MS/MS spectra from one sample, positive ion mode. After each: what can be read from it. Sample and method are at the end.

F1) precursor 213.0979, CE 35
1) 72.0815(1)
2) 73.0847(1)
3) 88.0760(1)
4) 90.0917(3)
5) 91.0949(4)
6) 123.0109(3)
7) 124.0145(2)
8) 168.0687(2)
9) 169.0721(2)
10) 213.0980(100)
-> The ion is C7H18NO4S+. Class: Organic sulfonic acids and derivatives. What was isolated is the M+1 isotope of that ion. Confidence 0.98. RT = 11 s

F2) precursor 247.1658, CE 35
1) 124.0485(2)
2) 124.0869(100) <C6H10N3+ loss of C6H9N3>
3) 124.1222(2)
4) 148.0869(6) <C8H10N3+ loss of C4H9N3>
5) 165.1129(4) <C8H13N4+ loss of C4H6N2>
6) 189.1150(3)
7) 206.1411(2)
-> Tentative composition C12H19N6+. Confidence 0.74. RT = 12 s

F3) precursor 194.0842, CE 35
1) 59.0498(2) <C3H7O+ loss of C4H9NO2S>
2) 71.0736(5)
3) 72.0814(49) <C4H10N+ loss of C3H6O3S>
4) 81.9780(2)
5) 87.0446(5) <C4H7O2+ loss of C3H9NOS>
6) 123.0111(30) <C3H7O3S+ loss of C4H9N>
7) 135.0439(7)
8) 141.0217(4)
9) 147.0804(22)
10) 194.0843(100) <C7H16NO3S+ precursor>
-> Tentative composition C7H16NO3S+. Confidence 0.77. RT = 15 s

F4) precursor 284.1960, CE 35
1) 147.0942(18)
2) 187.0746(18)
3) 193.1338(63) <C11H17N2O+ loss of C3H9NO2>
4) 221.1289(21) <C12H17N2O2+ loss of C2H9NO>
5) 239.1390(100) <C12H19N2O3+ loss of C2H7N>
6) 262.8056(17)
-> Tentative composition C14H26N3O3+. Confidence 0.86. RT = 15 s

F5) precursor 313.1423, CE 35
1) 91.0320(2)
2) 91.0546(100) <C7H7+>
3) 91.0750(1)
4) 149.0232(48) <C8H5O3+ loss of C11H16O>
5) 176.1073(3)
6) 193.1339(5)
7) 221.1294(3)
8) 232.9567(1)
9) 239.1384(2)
10) 244.3084(1)
-> [M+H]+ of C19H20O4; probably Benzyl butyl phthalate, CCCCOC(=O)c1ccccc1C(=O)OCc1ccccc1 or a near isomer. Class: Benzene and substituted derivatives. Confidence 0.86. RT = 15 s.
Ranked candidates for C19H20O4 [M+H]+: Benzyl butyl phthalate, CCCCOC(=O)c1ccccc1C(=O)OCc1ccccc1, p=0.86; something else, p=0.14

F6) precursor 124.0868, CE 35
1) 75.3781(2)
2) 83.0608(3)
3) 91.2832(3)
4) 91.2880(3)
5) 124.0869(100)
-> The ion is C6H10N3+. This scan alone may not settle the call. RT = 18 s

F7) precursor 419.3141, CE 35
1) 57.0706(20) <C4H9+>
2) 71.0861(50) <C5H11+>
3) 85.1017(35) <C6H13+>
4) 104.9211(4)
5) 148.9761(5)
6) 149.0231(100) <C8H5O3+>
-> Ion C26H43O4+, likely [M+H]+ of C26H42O4; structure open. Class: Benzene and substituted derivatives. Confidence 0.99. RT = 19 s.
Ranked candidates for C26H42O4 [M+H]+: Diisononyl phthalate, CC(C)CCCCCCOC(=O)c1ccccc1C(=O)OCCCCCCC(C)C, p=0.30; Bis(3,5,5-trimethylhexyl) phthalate, CC(CCOC(=O)c1ccccc1C(=O)OCCC(C)CC(C)(C)C)CC(C)(C)C, p=0.05; bis(2,4-dimethylheptyl) benzene-1,2-dicarboxylate, CCCC(C)CC(C)COC(=O)c1ccccc1C(=O)OCC(C)CC(C)CCC, p=0.03; something else, p=0.62

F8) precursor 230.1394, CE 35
1) 90.8984(2)
2) 102.9229(2)
3) 124.0869(5) <C6H10N3+ loss of C6H6N2>
4) 148.0864(8) <C8H10N3+ loss of C4H6N2>
5) 189.1124(3) <C10H13N4+ loss of C2H3N>
6) 230.1399(100) <C12H16N5+ precursor>
-> The ion is C12H16N5+. This scan alone may not settle the call. Confidence 0.98. RT = 22 s

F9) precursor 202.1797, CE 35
1) 62.0607(8) <C2H8NO+ loss of C9H16O>
2) 85.0646(3) <C5H9O+ loss of C6H15NO>
3) 98.1208(3)
4) 102.0916(31) <C5H12NO+ loss of C6H12O>
5) 139.0470(3)
6) 155.1557(3)
7) 202.1798(100) <C11H24NO2+ precursor>
-> Likely 4-Hydroxy-1-(2-hydroxyethyl)-2,2,6,6-tetramethylpiperidine, CC1(C)CC(O)CC(C)(C)N1CCO (C11H23NO2, [M+H]+). Class: Piperidines. Confidence 0.77. RT = 22 s.
Ranked candidates for C11H23NO2 [M+H]+: 4-Hydroxy-1-(2-hydroxyethyl)-2,2,6,6-tetramethylpiperidine, CC1(C)CC(O)CC(C)(C)N1CCO, p=0.77; 1-(2-hydroxyethyl)-2,2,5,6-tetramethylpiperidin-4-ol, CC1C(O)CC(C)(C)N(CCO)C1C, p=0.04; 1-(2-hydroxyethyl)-2,2,5,5-tetramethylpiperidin-4-ol, CC1(C)CN(CCO)C(C)(C)CC1O, p=0.04; something else, p=0.15

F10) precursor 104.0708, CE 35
1) 57.0343(19) <C3H5O+ loss of CH5NO>
2) 58.0659(7) <C3H8N+ loss of CH2O2>
3) 86.0605(100) <C4H8NO+ loss of H2O>
4) 88.8889(4)
5) 104.0709(90) <C4H10NO2+ precursor>
-> Tentatively 3-aminoisobutanoic acid, CC(CN)C(=O)O or a related isomer (C4H9NO2, [M+H]+). Confidence 0.70. RT = 25 s.
Ranked candidates for C4H9NO2 [M+H]+: 3-aminoisobutanoic acid, CC(CN)C(=O)O, p=0.40; something else, p=0.60

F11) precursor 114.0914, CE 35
1) 70.0659(100) <C4H8N+ loss of C2H4O>
2) 88.0764(76) <C4H10NO+ loss of C2H2>
3) 90.0691(35)
4) 98.0968(38)
-> Ion C6H12NO+, likely [M+H]+ of C6H11NO; structure open. Confidence 0.80. RT = 25 s.
Ranked candidates for C6H13NO2 [M+H-H2O]+: 4-(2-Hydroxyethyl)morpholine, OCCN1CCOCC1, p=0.10; something else, p=0.90

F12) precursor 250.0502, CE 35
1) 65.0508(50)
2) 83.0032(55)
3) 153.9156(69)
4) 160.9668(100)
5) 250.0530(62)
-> Tentative composition C7H17KNO4S+. Another ion of the same compound would help confirm this. RT = 25 s

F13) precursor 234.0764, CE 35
1) 96.0277(2)
2) 112.0737(13) <C4H11NNaO+ loss of C3H6O3S>
3) 144.9929(100) <C3H6NaO3S+ loss of C4H11NO>
4) 155.0697(2)
5) 163.0036(4)
6) 173.0680(2)
7) 173.0816(7)
8) 193.0954(2)
9) 217.1078(5)
10) 234.0760(32) <C7H17NNaO4S+ precursor>
-> [M+Na]+ of C7H17NO4S; best candidate, uncertain: C[N+](C)(CCO)CCCS(=O)(=O)[O-]. Class: Organic sulfonic acids and derivatives. Confidence 0.59. RT = 28 s.
Ranked candidates for C7H17NO4S [M+Na]+: C[N+](C)(CCO)CCCS(=O)(=O)[O-], p=0.59; something else, p=0.41

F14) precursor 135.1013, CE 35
1) 73.0653(100) <C4H9O+ loss of C2H6O2>
2) 88.0583(62)
3) 89.0604(21)
4) 130.9491(21)
-> Tentatively 2-(2-Ethoxyethoxy)ethanol, CCOCCOCCO or a related isomer (C6H14O3, [M+H]+). Class: Organooxygen compounds. Confidence 0.52. RT = 29 s.
Ranked candidates for C6H14O3 [M+H]+: 2-(2-Ethoxyethoxy)ethanol, CCOCCOCCO, p=0.48; something else, p=0.52

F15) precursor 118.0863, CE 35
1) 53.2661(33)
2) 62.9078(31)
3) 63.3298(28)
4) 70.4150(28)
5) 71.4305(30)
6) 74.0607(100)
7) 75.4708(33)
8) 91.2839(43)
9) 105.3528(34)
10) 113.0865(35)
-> The ion is C5H12NO2+. Some main peaks are unassigned, so the spectrum may be mixed. RT = 32 s

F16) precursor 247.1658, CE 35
1) 107.0605(2)
2) 124.0488(1)
3) 124.0869(100) <C6H10N3+ loss of C6H9N3>
4) 124.1212(1)
5) 148.0867(6) <C8H10N3+ loss of C4H9N3>
6) 165.1141(4) <C8H13N4+ loss of C4H6N2>
7) 189.1138(2)
8) 206.1415(2)
-> Tentative composition C12H19N6+. Confidence 0.74. RT = 36 s

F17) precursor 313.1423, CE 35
1) 56.0502(1)
2) 91.0305(2)
3) 91.0547(100) <C7H7+>
4) 91.0764(2)
5) 149.0232(45) <C8H5O3+ loss of C11H16O>
6) 164.1075(1)
7) 176.1068(2)
8) 193.1337(7)
9) 194.1191(1)
10) 221.1297(3)
-> [M+H]+ of C19H20O4; probably Benzyl butyl phthalate, CCCCOC(=O)c1ccccc1C(=O)OCc1ccccc1 or a near isomer. Class: Benzene and substituted derivatives. Confidence 0.86. RT = 38 s.
Ranked candidates for C19H20O4 [M+H]+: Benzyl butyl phthalate, CCCCOC(=O)c1ccccc1C(=O)OCc1ccccc1, p=0.86; something else, p=0.14

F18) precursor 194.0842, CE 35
1) 59.0496(3) <C3H7O+ loss of C4H9NO2S>
2) 71.0733(3)
3) 72.0814(46) <C4H10N+ loss of C3H6O3S>
4) 87.0445(7) <C4H7O2+ loss of C3H9NOS>
5) 123.0111(26) <C3H7O3S+ loss of C4H9N>
6) 135.0441(8)
7) 141.0217(4)
8) 147.0801(27)
9) 148.1118(3)
10) 194.0843(100) <C7H16NO3S+ precursor>
-> Tentative composition C7H16NO3S+. Confidence 0.77. RT = 39 s

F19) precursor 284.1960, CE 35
1) 52.9105(25)
2) 68.0207(26)
3) 90.9754(26)
4) 193.1343(45) <C11H17N2O+ loss of C3H9NO2>
5) 239.1396(100) <C12H19N2O3+ loss of C2H7N>
-> Tentative composition C14H26N3O3+. This scan alone may not settle the call. Confidence 0.84. RT = 39 s

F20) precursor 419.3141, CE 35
1) 57.0706(14) <C4H9+>
2) 69.0478(5)
3) 71.0861(57) <C5H11+>
4) 74.0745(4)
5) 85.1015(25) <C6H13+>
6) 126.0063(5)
7) 149.0232(100) <C8H5O3+>
8) 206.7899(5)
9) 214.1967(5)
10) 245.0055(6)
-> Ion C26H43O4+, likely [M+H]+ of C26H42O4; structure open. Confidence 0.97. RT = 42 s.
Ranked candidates for C26H42O4 [M+H]+: Diisononyl phthalate, CC(C)CCCCCCOC(=O)c1ccccc1C(=O)OCCCCCCC(C)C, p=0.30; Bis(3,5,5-trimethylhexyl) phthalate, CC(CCOC(=O)c1ccccc1C(=O)OCCC(C)CC(C)(C)C)CC(C)(C)C, p=0.05; bis(2,4-dimethylheptyl) benzene-1,2-dicarboxylate, CCCC(C)CC(C)COC(=O)c1ccccc1C(=O)OCC(C)CC(C)CCC, p=0.03; something else, p=0.62

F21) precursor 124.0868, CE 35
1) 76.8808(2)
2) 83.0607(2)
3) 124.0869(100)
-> The ion is C6H10N3+. This scan alone may not settle the call. RT = 42 s

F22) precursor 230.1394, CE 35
1) 107.0607(2) <C6H7N2+ loss of C6H9N3>
2) 124.0869(8) <C6H10N3+ loss of C6H6N2>
3) 148.0867(7) <C8H10N3+ loss of C4H6N2>
4) 149.0818(2) <C7H9N4+ loss of C5H7N>
5) 158.2054(2)
6) 230.1397(100) <C12H16N5+ precursor>
-> The ion is C12H16N5+. Class: Diazines. This scan alone may not settle the call. Confidence 0.98. RT = 46 s

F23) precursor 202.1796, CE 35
1) 62.0607(7) <C2H8NO+ loss of C9H16O>
2) 88.9088(3)
3) 91.9310(3)
4) 102.0916(35) <C5H12NO+ loss of C6H12O>
5) 117.8919(3)
6) 136.9645(4)
7) 152.8498(3)
8) 202.1798(100) <C11H24NO2+ precursor>
-> Likely 4-Hydroxy-1-(2-hydroxyethyl)-2,2,6,6-tetramethylpiperidine, CC1(C)CC(O)CC(C)(C)N1CCO (C11H23NO2, [M+H]+). Confidence 0.72. RT = 46 s.
Ranked candidates for C11H23NO2 [M+H]+: 4-Hydroxy-1-(2-hydroxyethyl)-2,2,6,6-tetramethylpiperidine, CC1(C)CC(O)CC(C)(C)N1CCO, p=0.72; something else, p=0.28

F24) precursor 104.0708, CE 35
1) 57.0342(19) <C3H5O+ loss of CH5NO>
2) 58.0659(8) <C3H8N+ loss of CH2O2>
3) 75.0447(7) <C3H7O2+ loss of CH3N>
4) 86.0604(100) <C4H8NO+ loss of H2O>
5) 104.0708(86) <C4H10NO2+ precursor>
-> Tentatively 3-aminoisobutanoic acid, CC(CN)C(=O)O or a related isomer (C4H9NO2, [M+H]+). Confidence 0.70. RT = 49 s.
Ranked candidates for C4H9NO2 [M+H]+: 3-aminoisobutanoic acid, CC(CN)C(=O)O, p=0.40; something else, p=0.60

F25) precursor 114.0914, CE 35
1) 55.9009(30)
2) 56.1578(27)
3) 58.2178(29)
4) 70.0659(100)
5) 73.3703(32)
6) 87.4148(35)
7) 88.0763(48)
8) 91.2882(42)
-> The ion is C6H12NO+. Some main peaks are unassigned, so the spectrum may be mixed. RT = 49 s

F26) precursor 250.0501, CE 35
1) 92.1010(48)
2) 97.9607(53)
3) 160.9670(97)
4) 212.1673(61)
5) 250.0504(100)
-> Tentative composition C7H17KNO4S+. Another ion of the same compound would help confirm this. RT = 49 s

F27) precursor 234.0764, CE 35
1) 112.0734(14) <C4H11NNaO+ loss of C3H6O3S>
2) 144.9928(100) <C3H6NaO3S+ loss of C4H11NO>
3) 155.0703(4)
4) 163.0038(5) <C3H8NaO4S+ loss of C4H9N>
5) 173.0812(8)
6) 199.0970(3)
7) 213.0778(2)
8) 217.1077(6)
9) 228.7725(2)
10) 234.0757(33) <C7H17NNaO4S+ precursor>
-> [M+Na]+ of C7H17NO4S; best candidate, uncertain: C[N+](C)(CCO)CCCS(=O)(=O)[O-]. Class: Organic sulfonic acids and derivatives. Confidence 0.59. RT = 52 s.
Ranked candidates for C7H17NO4S [M+Na]+: C[N+](C)(CCO)CCCS(=O)(=O)[O-], p=0.59; something else, p=0.41

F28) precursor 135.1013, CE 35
1) 67.9622(16)
2) 73.0653(100) <C4H9O+ loss of C2H6O2>
3) 88.0583(52)
4) 89.0600(22)
-> Tentatively 2-(2-Ethoxyethoxy)ethanol, CCOCCOCCO or a related isomer (C6H14O3, [M+H]+). Class: Organooxygen compounds. Confidence 0.52. RT = 53 s.
Ranked candidates for C6H14O3 [M+H]+: 2-(2-Ethoxyethoxy)ethanol, CCOCCOCCO, p=0.48; something else, p=0.52

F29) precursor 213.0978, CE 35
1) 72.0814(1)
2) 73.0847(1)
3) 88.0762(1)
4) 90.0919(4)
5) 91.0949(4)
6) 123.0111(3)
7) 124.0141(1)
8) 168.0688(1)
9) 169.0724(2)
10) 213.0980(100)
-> The ion is C7H18NO4S+. Class: Organic sulfonic acids and derivatives. What was isolated is the M+1 isotope of that ion. Confidence 0.98. RT = 59 s

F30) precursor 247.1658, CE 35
1) 107.0612(1)
2) 124.0527(1)
3) 124.0869(100) <C6H10N3+ loss of C6H9N3>
4) 124.1254(1)
5) 148.0867(8) <C8H10N3+ loss of C4H9N3>
6) 165.1129(4) <C8H13N4+ loss of C4H6N2>
7) 189.1133(2)
8) 206.1407(1)
-> Tentative composition C12H19N6+. Confidence 0.74. RT = 59 s

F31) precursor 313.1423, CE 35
1) 91.0300(2)
2) 91.0546(100) <C7H7+>
3) 91.0766(2)
4) 148.1112(1)
5) 149.0231(45) <C8H5O3+ loss of C11H16O>
6) 176.1076(3)
7) 193.1336(7)
8) 194.1179(2)
9) 221.1293(2)
10) 239.1392(2)
-> [M+H]+ of C19H20O4; probably Benzyl butyl phthalate, CCCCOC(=O)c1ccccc1C(=O)OCc1ccccc1 or a near isomer. Confidence 0.86. RT = 63 s.
Ranked candidates for C19H20O4 [M+H]+: Benzyl butyl phthalate, CCCCOC(=O)c1ccccc1C(=O)OCc1ccccc1, p=0.86; something else, p=0.14

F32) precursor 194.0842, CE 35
1) 71.0736(2)
2) 72.0814(51) <C4H10N+ loss of C3H6O3S>
3) 87.0445(7) <C4H7O2+ loss of C3H9NOS>
4) 123.0110(27) <C3H7O3S+ loss of C4H9N>
5) 135.0439(7)
6) 141.0219(5)
7) 147.0803(32)
8) 148.1113(3)
9) 194.0843(100) <C7H16NO3S+ precursor>
-> Ion C7H16NO3S+, likely [M+H-H2O]+ of C7H17NO4S; structure open. This scan alone may not settle the call. Confidence 0.71. RT = 63 s.
Ranked candidates for C7H17NO4S [M+H-H2O]+: 3-[2-hydroxypropyl(methyl)amino]propane-1-sulfonic acid, CC(O)CN(C)CCCS(=O)(=O)O, p=0.32; something else, p=0.68

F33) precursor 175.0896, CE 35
1) 58.9964(5)
2) 86.0062(5) <C3H4NS+ loss of C4H11NO>
3) 88.0220(100) <C3H6NS+ loss of C4H9NO>
4) 130.0321(96) <C5H8NOS+ loss of C2H7N>
5) 175.0897(9) <C7H15N2OS+ precursor>
-> [M+H]+ of C7H14N2OS; best candidate, uncertain: N,N-dimethylmorpholine-4-carbothioamide, CN(C)C(=S)N1CCOCC1. Confidence 0.59. RT = 63 s.
Ranked candidates for C7H14N2OS [M+H]+: N,N-dimethylmorpholine-4-carbothioamide, CN(C)C(=S)N1CCOCC1, p=0.59; something else, p=0.41

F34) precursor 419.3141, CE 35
1) 57.0708(23) <C4H9+>
2) 69.9609(5)
3) 71.0862(70) <C5H11+>
4) 85.1017(38) <C6H13+>
5) 149.0232(100) <C8H5O3+>
6) 195.9074(5)
-> Ion C26H43O4+, likely [M+H]+ of C26H42O4; structure open. Class: Benzene and substituted derivatives. Confidence 0.98. RT = 66 s.
Ranked candidates for C26H42O4 [M+H]+: Diisononyl phthalate, CC(C)CCCCCCOC(=O)c1ccccc1C(=O)OCCCCCCC(C)C, p=0.30; Bis(3,5,5-trimethylhexyl) phthalate, CC(CCOC(=O)c1ccccc1C(=O)OCCC(C)CC(C)(C)C)CC(C)(C)C, p=0.05; bis(2,4-dimethylheptyl) benzene-1,2-dicarboxylate, CCCC(C)CC(C)COC(=O)c1ccccc1C(=O)OCC(C)CC(C)CCC, p=0.03; something else, p=0.62

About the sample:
Sample origin: Mus musculus
Mass spectrometer: Thermo Q Exactive Orbitrap
Preparation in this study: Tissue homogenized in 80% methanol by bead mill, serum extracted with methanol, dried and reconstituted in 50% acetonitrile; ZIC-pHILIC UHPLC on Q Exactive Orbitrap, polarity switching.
Material: maternal serum
Treatment: 13C-glucose infusion of dam for 3 hours
Genotype: wild type dam
Health: normal pregnancy (euglycemic)
Time: embryonic day 10
Title: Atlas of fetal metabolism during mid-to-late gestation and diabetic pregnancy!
